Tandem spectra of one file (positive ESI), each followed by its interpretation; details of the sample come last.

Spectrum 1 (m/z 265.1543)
0-25%: 84.081 [C5H10N+ (C9H11NO3 lost)],93.068,97.057,103.053 [C8H7+ (C6H14N2O3 lost)],110.073,113.018,121.085,138.000,144.983,177.035,182.075,221.096,224.084
25-100%: 120.081 [C8H10N+ (C6H11NO3 lost)]
Result: Tentatively Phenylalanylvaline, CC(C)C(NC(=O)C(N)Cc1ccccc1)C(=O)O or a related isomer (C14H20N2O3, [M+H]+). Class: Carboxylic acids and derivatives. RT = 1.4 min.
Candidates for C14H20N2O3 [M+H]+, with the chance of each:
64% Phenylalanylvaline, CC(C)C(NC(=O)C(N)Cc1ccccc1)C(=O)O
36% not listed

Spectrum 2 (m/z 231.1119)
0-25%: 118.063,130.063,140.060,142.060,144.079,154.064 [C11H8N+ (C2H7NO2 lost)],156.077,159.097,167.070,169.090,188.070 [C11H10NO2+ (C2H5N lost)]
25-100%: 143.072 [C10H9N+•],158.095 [C11H12N+ (C2H3NO2 lost)],168.080 [C12H10N+ (CH5NO2 lost)]
Result: Tentatively Tetrahydroharman-3-carboxylic acid, CC1NC(C(=O)O)Cc2c1[nH]c1ccccc21 or a related isomer (C13H14N2O2, [M+H]+). Class: Indoles and derivatives. A better scan would help confirm this. RT = 1.7 min.
Candidates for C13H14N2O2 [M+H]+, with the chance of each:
40% Tetrahydroharman-3-carboxylic acid, CC1NC(C(=O)O)Cc2c1[nH]c1ccccc21
10% N-[2-(2-methyl-1H-indol-3-yl)ethyl]-2-oxoacetamide, Cc1[nH]c2ccccc2c1CCNC(=O)C=O
50% not listed

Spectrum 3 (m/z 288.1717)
0-25%: 128.061,129.068,144.080 [C10H10N+ (C6H12N2O2 lost)],157.083,166.067,169.076 [C11H9N2+ (C5H13NO2 lost)],184.090,209.090,245.164 [C15H21N2O+ (HNCO lost)],273.118
25-100%: 156.081 [C11H10N+ (C5H12N2O2 lost)],168.080 [C12H10N+ (C4H12N2O2 lost)],183.090 [C12H11N2+ (C4H11NO2 lost)],229.099
Result: Ion formula probably C16H22N3O2+. RT = 2.0 min

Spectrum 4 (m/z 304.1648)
0-25%: 115.060,117.057,130.065 [C9H8N+ (C7H14N2O3 lost)],131.070,133.083,142.064 [C10H8N+ (C6H14N2O3 lost)],146.060 [C9H8NO+ (C7H14N2O2 lost)],160.093,170.060 [C11H8NO+ (C5H14N2O2 lost)],188.070 [C11H10NO2+ (C5H12N2O lost)],287.133
25-100%: 132.080 [C9H10N+ (C7H12N2O3 lost)],144.081 [C10H10N+ (C6H12N2O3 lost)],159.090 [C10H11N2+ (C6H11NO3 lost)]
Result: Tentatively tryptophylvaline, CC(C)C(NC(=O)C(N)Cc1c[nH]c2ccccc12)C(=O)O or a related isomer (C16H21N3O3, [M+H]+). Class: Carboxylic acids and derivatives. RT = 2.4 min.
Candidates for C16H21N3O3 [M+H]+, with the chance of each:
50% tryptophylvaline, CC(C)C(NC(=O)C(N)Cc1c[nH]c2ccccc12)C(=O)O
50% not listed

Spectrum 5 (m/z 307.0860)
0-25%: 93.037 [C3H9OS+],110.072,129.102
25-100%: 108.045 [C6H6NO+ (C7H9N3O2S lost)],120.043 [C7H6NO+ (C6H9N3O2S lost)],123.079 [C6H9N3+•],124.086 [C6H10N3+ (C7H5NO3S lost)],136.038 [C7H6NO2+ (C6H9N3OS lost)],184.005,186.034,204.046,213.113 [C12H13N4+ (CH2O3S lost)],241.107 [C13H13N4O+ (H2O2S lost)],307.086 [C13H15N4O3S+ precursor]
Result: Ion C13H15N4O3S+, likely [M+H]+ of C13H14N4O3S; structure open. A better scan would help confirm this. RT = 2.6 min.
Candidates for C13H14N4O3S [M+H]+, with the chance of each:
9% Cc1cc(C)nc(NS(=O)(=O)c2ccc(NC=O)cc2)n1
8% CC(=O)Nc1ccc(S(=O)(=O)Nc2nccc(C)n2)cc1
5% C=Nc1ccc(S(=O)(=O)Nc2nc(C)cc(C)n2)cc1O (in silico)
3% formylsulfamethin, Cc1cc(NS(=O)(=O)c2ccc(NC=O)cc2)nc(C)n1
75% not listed

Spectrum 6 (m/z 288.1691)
0-25%: 130.067,157.083,167.071,169.077,170.092 [C7H12N3O2+ (C9H10 lost)],183.059,184.095,194.059,212.066,230.100
25-100%: 156.080 [C11H10N+ (C5H12N2O2 lost)],168.081 [C12H10N+ (C4H12N2O2 lost)],183.092 [C12H11N2+ (C4H11NO2 lost)],229.096 [C13H13N2O2+ (C3H9N lost)]
Result: Ion C16H22N3O2+, likely [M+H]+ of C16H21N3O2; structure open. A better scan would help confirm this. RT = 2.6 min

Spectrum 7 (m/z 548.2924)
0-25%: 130.085 [C6H12NO2+],136.075 [C8H10NO+],156.100,175.109 [C10H13N3+•],185.091 [C8H13N2O3+],202.122 [C13H16NO+],203.101 [C8H15N2O4+],219.137 [C14H19O2+],229.116,289.134,312.155 [C14H22N3O5+],330.164 [C14H24N3O6+],464.172
25-100%: 201.123 [C9H17N2O3+]
Result: Ion C23H42N5O10+, likely [M+H]+ of C23H41N5O10; structure open. A better scan would help confirm this. RT = 2.7 min

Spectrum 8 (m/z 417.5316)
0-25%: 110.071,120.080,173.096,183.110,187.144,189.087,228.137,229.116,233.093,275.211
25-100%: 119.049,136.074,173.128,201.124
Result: Small ions: 120.080 C8H10N+. Possible markers: 120.080 (phenylalanine immonium). RT = 2.7 min

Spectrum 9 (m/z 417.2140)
0-25%: 136.072 [C3H10N3O3+],217.133 [C13H17N2O+],245.131 [C19H17+ (C2H12N4O5 lost)],302.150,321.216 [C18H29N2O3+ (C3N2O2 lost)]
25-100%: 110.072,116.070 [C5H10NO2+],120.081 [C8H10N+],155.082 [C7H11N2O2+],173.091 [C7H13N2O3+],270.144 [C12H20N3O4+ (C9H9NO lost)],271.147,276.194 [C17H26NO2+ (C4H3N3O3 lost)],339.226
Result: Ion formula probably C21H29N4O5+. RT = 2.7 min.
Candidates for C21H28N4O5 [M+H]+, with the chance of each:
23% NC(Cc1ccccc1)C(=O)N1CCCC1C(=O)NCC(=O)N1CCCC1C(=O)O
14% O=C(O)CNC(=O)C1CCCN1C(=O)C(Cc1ccccc1)NC(=O)C1CCCN1
3% NC(Cc1ccccc1)C(=O)N1CCCC1C(=O)N1CCCC1C(=O)NCC(=O)O (in silico)
60% not listed

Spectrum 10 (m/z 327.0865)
0-25%: 117.077,129.105,134.043,139.086 [C7H11N2O+ (C4H4N4O3S lost)],159.064 [C7H11O4+ (C4H4N6S lost)],165.021 [C5H9O4S+ (C6H6N6 lost)],166.022,183.049,193.003,208.058 [C8H8N4O3+•],229.154,283.146
25-100%: 182.050 [C6H8N5S+ (C5H7NO4 lost)],208.029
Result: Ion C11H15N6O4S+, likely [M+H]+ of C11H14N6O4S; structure open. Class: Carboxylic acids and derivatives. RT = 2.7 min.
Candidates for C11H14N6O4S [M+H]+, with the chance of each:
44% CSc1nc(NC(=O)NC(C(=O)O)C(C)O)c2[nH]cnc2n1
56% not listed

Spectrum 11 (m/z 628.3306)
0-25%: 127.084,155.081 [C7H11N2O2+],187.069 [C5H9N5O3+•],187.126,215.137,256.134,302.139,397.207,625.049
25-100%: 186.123 [C8H16N3O2+],243.134,284.124,415.219,416.220
Result: Ion C27H46N7O10+, likely [M+H]+ of C27H45N7O10; structure open. A better scan would help confirm this. RT = 2.9 min

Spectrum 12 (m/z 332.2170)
0-25%: 86.097 [C5H12N+],86.119,87.058,105.033 [C7H5O+],128.106 [C7H14NO+],149.059 [C9H9O2+ (C6H21N3O3 lost)],160.098,174.132,199.176,241.128,245.184 [C12H25N2O3+ (C3H5NO2 lost)],267.128,297.100
25-100%: 173.128 [C8H17N2O2+ (C7H13NO3 lost)]
Result: Ion formula probably C15H30N3O5+. RT = 2.9 min.
Candidates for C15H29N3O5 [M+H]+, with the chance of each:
21% Ser-Leu-Leu, CC(C)CC(NC(=O)C(CC(C)C)NC(=O)C(N)CO)C(=O)O
10% Ser-Ile-Ile, CCC(C)C(NC(=O)C(NC(=O)C(N)CO)C(C)CC)C(=O)O
7% Thr-Val-Leu, CC(C)CC(NC(=O)C(NC(=O)C(N)C(C)O)C(C)C)C(=O)O
6% Ser-Ile-Leu, CCC(C)C(NC(=O)C(N)CO)C(=O)NC(CC(C)C)C(=O)O
56% not listed

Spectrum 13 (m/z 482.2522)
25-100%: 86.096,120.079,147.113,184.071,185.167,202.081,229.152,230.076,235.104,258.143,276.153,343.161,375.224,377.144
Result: Small ions: 86.096 C5H12N+. RT = 2.9 min

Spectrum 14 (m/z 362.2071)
0-25%: 100.075 [C5H10NO+],103.054 [C8H7+],114.056,116.071 [C5H10NO2+],131.049 [C9H7O+],202.123,215.141,229.132 [C14H17N2O+ (C5H11NO3 lost)],230.117 [C14H16NO2+ (C5H12N2O2 lost)],245.101,345.181 [C19H25N2O4+ (NH3 lost)]
25-100%: 120.080 [C8H10N+],201.139 [C13H17N2+ (C6H11NO4 lost)],247.144 [C14H19N2O2+ (C5H9NO2 lost)]
Result: Tentatively Val-Phe-Pro, CC(C)C(N)C(=O)NC(Cc1ccccc1)C(=O)N1CCCC1C(=O)O or a related isomer (C19H27N3O4, [M+H]+). Class: Carboxylic acids and derivatives. RT = 2.9 min.
Candidates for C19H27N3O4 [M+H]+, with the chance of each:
7% Val-Phe-Pro, CC(C)C(N)C(=O)NC(Cc1ccccc1)C(=O)N1CCCC1C(=O)O
5% Phe-Val-Pro, CC(C)C(NC(=O)C(N)Cc1ccccc1)C(=O)N1CCCC1C(=O)O
88% not listed

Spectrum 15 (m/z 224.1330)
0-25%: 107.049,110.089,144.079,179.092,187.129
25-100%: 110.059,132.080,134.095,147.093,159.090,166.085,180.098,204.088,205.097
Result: Unknown. RT = 3.0 min

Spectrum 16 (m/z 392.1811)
0-25%: 103.053 [C8H7+],120.080 [C8H10N+],137.078,149.024,159.089,169.134 [C9H17N2O+],181.096 [C9H13N2O2+],182.088,183.110,192.048,249.123 [C13H17N2O3+ (C6H9NO3 lost)],249.155,263.138 [C14H19N2O3+ (C5H7NO3 lost)]
25-100%: 136.075 [C8H10NO+]
Result: Ion formula probably C19H26N3O6+. RT = 3.0 min

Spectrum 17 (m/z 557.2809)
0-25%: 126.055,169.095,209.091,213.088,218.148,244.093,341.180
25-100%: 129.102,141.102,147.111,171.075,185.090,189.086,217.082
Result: Small ions: 171.075 C7H11N2O3+, 147.111 C6H15N2O2+, 141.102 C7H13N2O+, 129.102 C6H13N2O+. RT = 3.0 min

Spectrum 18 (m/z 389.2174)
0-25%: 130.064 [C9H8N+],132.080 [C9H10N+],144.081 [C10H10N+],145.076 [C9H9N2+],160.094,201.145,210.125,227.153 [C15H19N2+ (C5H10N2O4 lost)],255.148 [C16H19N2O+ (C4H10N2O3 lost)],272.174 [C16H22N3O+ (C4H7NO3 lost)]
25-100%: 159.091 [C10H11N2+],170.059 [C11H8NO+],187.086 [C11H11N2O+],200.143 [C14H18N+ (C6H11N3O4 lost)]
Result: Tentatively CC(C)CC(NC(=O)C(N)Cc1c[nH]c2ccccc12)C(=O)NC(C)C(=O)O or a related isomer (C20H28N4O4, [M+H]+). RT = 3.1 min.
Candidates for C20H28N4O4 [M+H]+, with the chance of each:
32% CC(C)CC(NC(=O)C(N)Cc1c[nH]c2ccccc12)C(=O)NC(C)C(=O)O
5% CCC(C)C(NC(=O)C(N)Cc1c[nH]c2ccccc12)C(=O)NC(C)C(=O)O
63% not listed

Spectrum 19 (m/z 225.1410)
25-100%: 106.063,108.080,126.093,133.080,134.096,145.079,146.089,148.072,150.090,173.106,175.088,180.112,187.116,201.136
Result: Small ions: 134.096 C9H12N+, 108.080 C7H10N+. RT = 3.2 min

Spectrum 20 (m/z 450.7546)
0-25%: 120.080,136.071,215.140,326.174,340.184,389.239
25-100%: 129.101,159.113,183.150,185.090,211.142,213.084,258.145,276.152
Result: Small ions: 120.080 C8H10N+. Possible markers: 120.080 (phenylalanine immonium). RT = 3.2 min

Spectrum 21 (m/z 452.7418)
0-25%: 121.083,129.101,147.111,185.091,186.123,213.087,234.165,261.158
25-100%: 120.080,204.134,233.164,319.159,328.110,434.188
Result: Small ions: 120.080 C8H10N+. Possible markers: 120.080 (phenylalanine immonium). RT = 3.2 min

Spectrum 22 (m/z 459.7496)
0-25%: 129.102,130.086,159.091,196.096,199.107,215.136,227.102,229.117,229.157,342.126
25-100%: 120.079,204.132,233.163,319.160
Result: Small ions: 159.091 C10H11N2+, 129.102 C6H13N2O+. RT = 3.3 min

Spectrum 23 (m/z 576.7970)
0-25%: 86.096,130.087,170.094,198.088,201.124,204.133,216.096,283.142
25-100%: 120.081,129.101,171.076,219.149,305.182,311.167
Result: Small ions: 171.076 C7H11N2O3+, 130.087 C6H12NO2+, 120.081 C8H10N+, 86.096 C5H12N+. Possible markers: 120.081 (phenylalanine immonium), 86.096 (leucine or isoleucine immonium). RT = 3.3 min

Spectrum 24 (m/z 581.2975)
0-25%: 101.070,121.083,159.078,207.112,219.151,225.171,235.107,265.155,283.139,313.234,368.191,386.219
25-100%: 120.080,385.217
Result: Small ions: 120.080 C8H10N+, 101.070 C4H9N2O+. Possible markers: 120.080 (phenylalanine immonium). RT = 3.3 min

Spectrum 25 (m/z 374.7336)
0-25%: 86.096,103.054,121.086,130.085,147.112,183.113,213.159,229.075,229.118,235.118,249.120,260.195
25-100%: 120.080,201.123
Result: Small ions: 147.112 C6H15N2O2+, 120.080 C8H10N+, 103.054 C8H7+, 86.096 C5H12N+. Possible markers: 120.080 (phenylalanine immonium). RT = 3.3 min

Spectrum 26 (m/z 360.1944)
0-25%: 86.096 [C5H12N+],104.059,110.068,120.080 [C8H10N+],145.104 [C8H17S+],157.108,183.106,183.149 [C10H19N2O+ (C6H11NO3S lost)],184.096 [C9H14NO3+ (C7H16N2OS lost)],201.056 [C9H13O3S+ (C7H17N3O lost)],208.065,230.157
25-100%: 201.122 [C9H17N2O3+ (C7H13NOS lost)],229.155 [C11H21N2O3+ (C5H9NOS lost)]
Result: Ion formula probably C16H30N3O4S+. RT = 3.3 min.
Candidates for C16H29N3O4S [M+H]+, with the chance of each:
39% CSCCC(N)C(=O)N1CCC(C(=O)NC(C(=O)O)C(C)C)CC1
3% CSCCC(N)C(=O)NCC1CCC(C(=O)NC(C)C(=O)O)CC1
58% not listed

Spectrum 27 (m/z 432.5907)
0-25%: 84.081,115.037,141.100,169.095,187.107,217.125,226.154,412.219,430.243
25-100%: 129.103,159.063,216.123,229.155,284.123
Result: Small ions: 129.103 C6H13N2O+, 84.081 C5H10N+. RT = 3.4 min

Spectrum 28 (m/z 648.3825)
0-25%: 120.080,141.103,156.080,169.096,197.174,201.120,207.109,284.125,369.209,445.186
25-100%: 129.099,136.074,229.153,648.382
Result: Small ions: 156.080 C11H10N+, 120.080 C8H10N+. Possible markers: 120.080 (phenylalanine immonium). RT = 3.4 min

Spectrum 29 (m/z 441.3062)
0-25%: 110.070,166.083,171.079 [C10H9N3+•],211.147 [C16H19+],216.143,230.155,245.125,255.066,255.114,327.208
25-100%: 199.179 [C11H23N2O+],215.138 [C10H19N2O3+],229.154 [C11H21N2O3+],326.207 [C16H28N3O4+ (C6H13NO lost)]
Result: Ion C22H41N4O5+, likely [M+H]+ of C22H40N4O5; structure open. A better scan would help confirm this. RT = 3.4 min

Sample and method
Organism: Mus musculus
MS platform: impact
Extract: methanol-water (1:1)
Health: healthy
Material: caecum tissue
Method: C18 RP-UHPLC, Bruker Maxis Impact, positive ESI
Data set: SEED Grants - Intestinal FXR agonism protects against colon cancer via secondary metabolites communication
